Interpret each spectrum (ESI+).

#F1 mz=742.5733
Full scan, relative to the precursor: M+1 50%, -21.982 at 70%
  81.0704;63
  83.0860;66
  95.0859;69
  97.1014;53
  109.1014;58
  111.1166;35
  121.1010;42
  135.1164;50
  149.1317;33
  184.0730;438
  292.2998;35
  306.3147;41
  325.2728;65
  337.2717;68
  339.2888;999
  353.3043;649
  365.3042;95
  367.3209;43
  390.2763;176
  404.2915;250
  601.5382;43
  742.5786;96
Ion formula probably C42H81NO7P+. Elutes at 12.1 min. CE 25.
Peak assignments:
81.0704 C6H9+
83.0860 C6H11+
95.0859 C7H11+
97.1014 C7H13+
109.1014 C8H13+
121.1010 C9H13+
135.1164 C10H15+
184.0730 C5H15NO4P+
339.2888 C21H39O3+
353.3043 C22H41O3+
365.3042 C23H41O3+
367.3209 C23H43O3+
390.2763 C20H41NO4P+
404.2915 C21H43NO4P+
742.5786 C42H81NO7P+ (precursor)

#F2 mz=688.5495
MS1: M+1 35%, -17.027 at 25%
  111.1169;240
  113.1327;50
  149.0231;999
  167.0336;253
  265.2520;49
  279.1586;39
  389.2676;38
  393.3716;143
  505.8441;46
Small ions: 149.0231 C8H5O3+, 111.1169 C8H15+. Often a marker: 149.0231 (phthalate); isomers are possible. Elutes at 12.1 min. CE 25.

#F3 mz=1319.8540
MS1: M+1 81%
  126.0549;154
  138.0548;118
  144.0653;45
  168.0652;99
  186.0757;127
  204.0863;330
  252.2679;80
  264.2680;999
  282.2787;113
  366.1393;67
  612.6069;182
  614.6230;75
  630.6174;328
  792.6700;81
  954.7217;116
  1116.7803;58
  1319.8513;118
[M+H-H2O]+ of C68H124N2O23; a weak lead is GA1 d18:1/24:1, CCCCCCCCC=CCCCCCCCCCCCCCC(=O)NC(COC1OC(CO)C(OC2OC(CO)C(OC3OC(CO)C(O)C(OC4OC(CO)C(O)C(O)C4O)C3NC(C)=O)C(O)C2O)C(O)C1O)C(O)C=CCCCCCCCCCCCCC or something close to it. Elutes at 12.1 min. CE 25.
Peak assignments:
126.0549 C6H8NO2+
138.0548 C7H8NO2+
144.0653 C6H10NO3+
168.0652 C8H10NO3+
186.0757 C8H12NO4+
204.0863 C8H14NO5+
252.2679 C17H34N+
264.2680 C18H34N+
282.2787 C18H36NO+
366.1393 C14H24NO10+
1116.7803 C60H110NO17+
1319.8513 C68H123N2O22+ (precursor)

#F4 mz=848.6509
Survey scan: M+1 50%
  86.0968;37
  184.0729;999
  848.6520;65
C50H91NO7P+; most likely C50H90NO7P as [M+H]+. No structure assigned. Elutes at 12.1 min. CE 25.
Peak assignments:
184.0729 C5H15NO4P+
848.6520 C50H91NO7P+ (precursor)

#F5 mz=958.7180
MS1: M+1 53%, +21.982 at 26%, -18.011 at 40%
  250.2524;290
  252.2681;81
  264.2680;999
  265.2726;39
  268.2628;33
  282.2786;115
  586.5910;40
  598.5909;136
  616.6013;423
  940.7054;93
A weak lead: Hex2Cer 41:2;O2, C53H99NO13, [M+H]+. Elutes at 12.1 min. CE 25.
Peak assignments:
250.2524 C17H32N+
252.2681 C17H34N+
264.2680 C18H34N+
282.2786 C18H36NO+
598.5909 C41H76NO+
616.6013 C41H78NO2+

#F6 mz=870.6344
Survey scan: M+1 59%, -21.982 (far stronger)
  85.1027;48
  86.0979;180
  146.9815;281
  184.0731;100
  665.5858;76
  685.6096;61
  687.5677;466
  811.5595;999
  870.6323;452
Probably PC O-42:6, C50H90NO7P, as [M+Na]+. This ion alone may not settle the call. Elutes at 12.1 min. CE 25.
Peak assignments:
146.9815 C2H5NaO4P+
685.6096 C43H82NaO4+ (loss of C7H8NO3P)
811.5595 C47H81NaO7P+ (loss of C3H9N)
870.6323 C50H90NNaO7P+ (precursor)

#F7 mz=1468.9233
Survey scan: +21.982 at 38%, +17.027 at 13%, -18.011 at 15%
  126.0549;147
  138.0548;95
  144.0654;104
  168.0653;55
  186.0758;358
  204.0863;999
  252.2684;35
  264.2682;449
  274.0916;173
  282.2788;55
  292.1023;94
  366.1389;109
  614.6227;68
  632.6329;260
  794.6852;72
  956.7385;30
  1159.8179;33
[M+H]+ of C73H133N3O26; a weak lead is GM2 d18:1/24:0, CCCCCCCCCCCCCC=CC(O)C(COC1OC(CO)C(OC2OC(CO)C(OC3OC(CO)C(O)C(O)C3NC(C)=O)C(OC3(C(=O)O)CC(O)C(NC(C)=O)C(C(O)C(O)CO)O3)C2O)C(O)C1O)NC(=O)CCCCCCCCCCCCCCCCCCCCCCC or something close to it. Likely class: Sphingolipids. Elutes at 12.1 min. CE 25.
Possible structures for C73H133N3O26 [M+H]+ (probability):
GM2 d18:1/24:0, CCCCCCCCCCCCCC=CC(O)C(COC1OC(CO)C(OC2OC(CO)C(OC3OC(CO)C(O)C(O)C3NC(C)=O)C(OC3(C(=O)O)CC(O)C(NC(C)=O)C(C(O)C(O)CO)O3)C2O)C(O)C1O)NC(=O)CCCCCCCCCCCCCCCCCCCCCCC (37%)
none of these (63%)
Peak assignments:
126.0549 C6H8NO2+
138.0548 C7H8NO2+
144.0654 C6H10NO3+
168.0653 C8H10NO3+
186.0758 C8H12NO4+
204.0863 C8H14NO5+
264.2682 C18H34N+
274.0916 C11H16NO7+
282.2788 C18H36NO+
292.1023 C11H18NO8+
366.1389 C14H24NO10+

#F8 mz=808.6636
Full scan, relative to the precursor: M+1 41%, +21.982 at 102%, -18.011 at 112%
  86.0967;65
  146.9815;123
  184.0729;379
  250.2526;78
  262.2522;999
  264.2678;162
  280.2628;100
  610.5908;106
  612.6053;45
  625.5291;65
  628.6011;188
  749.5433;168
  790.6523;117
Neutral losses: C6H12O6 to 628.6011. Small ions: 86.0967 C5H12N+. Elutes at 12.1 min. CE 25.

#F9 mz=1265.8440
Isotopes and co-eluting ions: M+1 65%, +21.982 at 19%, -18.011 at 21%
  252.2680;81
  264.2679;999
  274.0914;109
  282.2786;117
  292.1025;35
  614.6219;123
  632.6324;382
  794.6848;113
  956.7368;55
[M+H]+ of C65H120N2O21; a weak lead is GM3 d18:1/24:0, CCCCCCCCCCCCCC=CC(O)C(COC1OC(CO)C(OC2OC(CO)C(O)C(OC3(C(=O)O)CC(O)C(NC(C)=O)C(C(O)C(O)CO)O3)C2O)C(O)C1O)NC(=O)CCCCCCCCCCCCCCCCCCCCCCC or something close to it. Likely class: Sphingolipids. Elutes at 12.1 min. CE 25.
Possible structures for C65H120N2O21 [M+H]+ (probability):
GM3 d18:1/24:0, CCCCCCCCCCCCCC=CC(O)C(COC1OC(CO)C(OC2OC(CO)C(O)C(OC3(C(=O)O)CC(O)C(NC(C)=O)C(C(O)C(O)CO)O3)C2O)C(O)C1O)NC(=O)CCCCCCCCCCCCCCCCCCCCCCC (64%)
none of these (36%)
Peak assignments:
252.2680 C17H34N+
264.2679 C18H34N+
274.0914 C11H16NO7+
282.2786 C18H36NO+
794.6848 C48H92NO7+

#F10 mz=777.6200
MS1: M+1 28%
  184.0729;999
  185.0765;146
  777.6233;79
Probably PC 35:0, C43H86NO8P, as [M+H]+. The selected precursor is its M+1 isotope peak. Elutes at 12.1 min. CE 25.

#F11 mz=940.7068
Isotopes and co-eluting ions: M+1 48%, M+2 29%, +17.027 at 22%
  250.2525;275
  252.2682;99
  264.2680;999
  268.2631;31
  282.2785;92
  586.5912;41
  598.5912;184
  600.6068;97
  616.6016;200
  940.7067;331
C53H98NO12+; most likely C53H99NO13 as [M+H-H2O]+. No structure assigned. Likely class: Sphingolipids. Elutes at 12.1 min. CE 25.
Peak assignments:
250.2525 C17H32N+
252.2682 C17H34N+
264.2680 C18H34N+
282.2785 C18H36NO+
586.5912 C40H76NO+
598.5912 C41H76NO+
600.6068 C41H78NO+
616.6016 C41H78NO2+
940.7067 C53H98NO12+ (precursor)

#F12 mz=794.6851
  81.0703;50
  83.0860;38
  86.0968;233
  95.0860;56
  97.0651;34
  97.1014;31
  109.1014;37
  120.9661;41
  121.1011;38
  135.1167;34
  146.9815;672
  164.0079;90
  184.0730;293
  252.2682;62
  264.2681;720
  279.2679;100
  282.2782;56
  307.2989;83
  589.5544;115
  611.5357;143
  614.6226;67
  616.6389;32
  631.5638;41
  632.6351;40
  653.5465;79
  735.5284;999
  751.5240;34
Small ions: 95.0860 C7H11+, 86.0968 C5H12N+. The spectrum may be mixed. Elutes at 12.1 min. CE 25.

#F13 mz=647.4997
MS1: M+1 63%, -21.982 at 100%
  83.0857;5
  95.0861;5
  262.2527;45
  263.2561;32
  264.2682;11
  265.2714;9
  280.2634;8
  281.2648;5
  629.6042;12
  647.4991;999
Ion formula C41H68NaO4+; adduct and structure open. This ion alone may not settle the call. Elutes at 12.2 min. CE 25.

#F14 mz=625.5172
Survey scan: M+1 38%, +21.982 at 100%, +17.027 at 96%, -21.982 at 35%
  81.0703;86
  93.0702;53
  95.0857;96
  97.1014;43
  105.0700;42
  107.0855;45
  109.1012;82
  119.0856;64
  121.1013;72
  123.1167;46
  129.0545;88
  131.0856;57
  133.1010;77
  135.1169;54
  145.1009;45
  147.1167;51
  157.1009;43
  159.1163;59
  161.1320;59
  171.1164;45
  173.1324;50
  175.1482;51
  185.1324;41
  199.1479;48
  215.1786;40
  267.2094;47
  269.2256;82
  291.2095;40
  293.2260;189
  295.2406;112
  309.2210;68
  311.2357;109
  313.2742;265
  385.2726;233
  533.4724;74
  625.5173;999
Ion formula probably C41H69O4+. Elutes at 12.2 min. CE 25.
Peak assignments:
81.0703 C6H9+
93.0702 C7H9+
95.0857 C7H11+
97.1014 C7H13+
105.0700 C8H9+
107.0855 C8H11+
109.1012 C8H13+
119.0856 C9H11+
121.1013 C9H13+
123.1167 C9H15+
129.0545 C6H9O3+
131.0856 C10H11+
133.1010 C10H13+
135.1169 C10H15+
145.1009 C11H13+
147.1167 C11H15+
157.1009 C12H13+
159.1163 C12H15+
161.1320 C12H17+
171.1164 C13H15+
173.1324 C13H17+
175.1482 C13H19+
185.1324 C14H17+
199.1479 C15H19+
215.1786 C16H23+
293.2260 C22H29+
309.2210 C22H29O+
313.2742 C19H37O3+
533.4724 C38H61O+ (loss of C3H8O3)
625.5173 C41H69O4+ (precursor)

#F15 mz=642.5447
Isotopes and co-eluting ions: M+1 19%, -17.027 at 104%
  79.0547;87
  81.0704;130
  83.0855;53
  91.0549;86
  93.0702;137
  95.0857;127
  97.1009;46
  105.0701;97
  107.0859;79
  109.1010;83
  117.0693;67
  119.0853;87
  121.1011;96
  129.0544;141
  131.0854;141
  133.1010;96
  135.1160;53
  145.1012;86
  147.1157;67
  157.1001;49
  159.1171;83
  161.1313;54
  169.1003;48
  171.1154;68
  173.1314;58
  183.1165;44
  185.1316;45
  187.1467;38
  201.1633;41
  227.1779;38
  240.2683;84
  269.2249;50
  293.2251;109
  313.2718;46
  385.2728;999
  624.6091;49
Ion formula probably C41H72NO4+. Elutes at 12.2 min. CE 25.
Peak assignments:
79.0547 C6H7+
81.0704 C6H9+
83.0855 C6H11+
91.0549 C7H7+
93.0702 C7H9+
95.0857 C7H11+
97.1009 C7H13+
105.0701 C8H9+
107.0859 C8H11+
109.1010 C8H13+
117.0693 C9H9+
119.0853 C9H11+
121.1011 C9H13+
129.0544 C6H9O3+
131.0854 C10H11+
133.1010 C10H13+
135.1160 C10H15+
145.1012 C11H13+
159.1171 C12H15+
183.1165 C14H15+
201.1633 C15H21+
240.2683 C16H34N+
385.2728 C25H37O3+

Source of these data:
Organism or sample type: Homo sapiens
Acquired on: ABI Sciex 6600 TripleTOF
Strain: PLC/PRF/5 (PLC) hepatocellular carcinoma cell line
Material: Cultured cells
Genotype: wild type
Sample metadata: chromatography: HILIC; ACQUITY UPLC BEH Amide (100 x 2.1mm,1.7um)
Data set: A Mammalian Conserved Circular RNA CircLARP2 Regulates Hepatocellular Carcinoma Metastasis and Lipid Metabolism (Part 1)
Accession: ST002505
